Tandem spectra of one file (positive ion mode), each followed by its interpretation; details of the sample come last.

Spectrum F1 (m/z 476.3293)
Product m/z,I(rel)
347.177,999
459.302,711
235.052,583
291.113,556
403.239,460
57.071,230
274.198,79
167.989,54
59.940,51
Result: [M+NH4]+ of C28H43O3P; best candidate, uncertain: bis(2,4-ditert-butylphenyl) hydrogen phosphite, CC(C)(C)c1ccc(OP(O)Oc2ccc(C(C)(C)C)cc2C(C)(C)C)c(C(C)(C)C)c1. Class: Benzene and substituted derivatives. Estimated probability 0.56. Retention 13.1 min.
Ranked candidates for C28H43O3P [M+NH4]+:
  bis(2,4-ditert-butylphenyl) hydrogen phosphite, CC(C)(C)c1ccc(OP(O)Oc2ccc(C(C)(C)C)cc2C(C)(C)C)c(C(C)(C)C)c1: 56%
  other: 44%
Peaks:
  235.052 = C12H12O3P+
  347.177 = C20H28O3P+ loss of C8H19N
  403.239 = C24H36O3P+ loss of C4H11N
  459.302 = C28H44O3P+ loss of NH3

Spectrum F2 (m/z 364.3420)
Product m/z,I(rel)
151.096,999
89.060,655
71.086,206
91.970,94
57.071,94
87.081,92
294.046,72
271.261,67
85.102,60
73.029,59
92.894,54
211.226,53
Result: [M+NH4]+ of C20H42O4; a weak lead is 2-[2-(2-tetradecoxyethoxy)ethoxy]ethanol, CCCCCCCCCCCCCCOCCOCCOCCO or something close to it. Class: Organooxygen compounds. Estimated probability 0.69. Retention 12.5 min.
Ranked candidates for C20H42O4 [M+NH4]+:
  2-[2-(2-tetradecoxyethoxy)ethoxy]ethanol, CCCCCCCCCCCCCCOCCOCCOCCO: 69%
  other: 31%
Peaks:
  57.071 = C4H9+
  71.086 = C5H11+
  73.029 = C3H5O2+
  87.081 = C5H11O+
  151.096 = C6H15O4+

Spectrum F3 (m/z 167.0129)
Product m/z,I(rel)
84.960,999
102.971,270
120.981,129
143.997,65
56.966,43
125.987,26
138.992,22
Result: Likely inorganic or metal-containing ion. Estimated probability 0.80. Retention 10.8 min.

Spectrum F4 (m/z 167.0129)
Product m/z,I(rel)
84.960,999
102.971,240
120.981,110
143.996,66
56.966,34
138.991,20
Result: Likely inorganic or metal-containing ion. Estimated probability 0.80. Retention 10.2 min.

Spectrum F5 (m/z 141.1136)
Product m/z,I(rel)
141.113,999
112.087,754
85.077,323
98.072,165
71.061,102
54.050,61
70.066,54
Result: Likely Methenamine, C1N2CN3CN1CN(C2)C3 (C6H12N4, [M+H]+). Class: Diazinanes. Estimated probability 0.89. Retention 14.1 min.
Ranked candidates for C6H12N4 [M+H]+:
  Methenamine, C1N2CN3CN1CN(C2)C3: 89%
  other: 11%
Peaks:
  70.066 = C4H8N+ loss of C2H5N3
  71.061 = C3H7N2+ loss of C3H6N2
  85.077 = C4H9N2+ loss of C2H4N2
  98.072 = C4H8N3+ loss of C2H5N
  112.087 = C5H10N3+ loss of CH3N
  141.113 = C6H13N4+ precursor

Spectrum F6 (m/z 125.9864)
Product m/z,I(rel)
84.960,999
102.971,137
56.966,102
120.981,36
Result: Probably not a sample metabolite as such: calcium adduct ion, CaC3H4NO2+. Estimated probability 0.65. Retention 11.4 min.

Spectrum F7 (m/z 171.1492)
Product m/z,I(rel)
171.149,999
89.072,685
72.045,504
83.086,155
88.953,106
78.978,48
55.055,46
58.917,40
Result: Likely formula C9H18N2O ([M+H]+, ion C9H19N2O+). Estimated probability 0.89. Retention 10.1 min.
Ranked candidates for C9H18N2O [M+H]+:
  3-Cyclohexyl-1,1-dimethylurea, CN(C)C(=O)NC1CCCCC1: 28%
  other: 72%
Peaks:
  55.055 = C4H7+ loss of C5H12N2O
  72.045 = C3H6NO+ loss of C6H13N
  83.086 = C6H11+ loss of C3H8N2O
  89.072 = C3H9N2O+ loss of C6H10
  171.149 = C9H19N2O+ precursor

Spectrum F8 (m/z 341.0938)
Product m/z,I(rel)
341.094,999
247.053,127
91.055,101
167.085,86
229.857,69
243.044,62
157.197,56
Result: Tentative composition C19H18O4P+. Retention 10.9 min.

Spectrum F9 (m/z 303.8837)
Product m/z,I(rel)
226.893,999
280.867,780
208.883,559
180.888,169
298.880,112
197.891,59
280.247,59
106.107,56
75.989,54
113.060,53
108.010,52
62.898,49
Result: Likely inorganic or metal-containing ion. Estimated probability 0.80. Retention 15.3 min.

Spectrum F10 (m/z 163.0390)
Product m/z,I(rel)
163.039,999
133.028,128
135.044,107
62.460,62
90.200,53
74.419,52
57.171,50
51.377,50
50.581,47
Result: Composition C9H7O3+; not identified further. Retention 12.0 min.

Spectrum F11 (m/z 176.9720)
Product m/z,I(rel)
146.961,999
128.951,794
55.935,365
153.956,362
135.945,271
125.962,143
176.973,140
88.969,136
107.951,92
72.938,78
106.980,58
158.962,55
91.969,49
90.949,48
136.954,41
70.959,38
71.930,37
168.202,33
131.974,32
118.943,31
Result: Likely inorganic or metal-containing ion. Estimated probability 0.80. Retention 15.1 min.

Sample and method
Organism or sample type: Pueraria montana var. lobata
Acquired on: orbitrap Q-Exactive focus
Material: extract stock solution in buffer
Time: 0 min
Treatment: no jejunum exposure
Title: 2107 absorption Pueraria montana lobata
Tags: Isoflavones, Pueraria montana var. lobata, intestinal permeability, intestinal biotransformation, Ussing chamber, untargeted mass spectrometry
Repository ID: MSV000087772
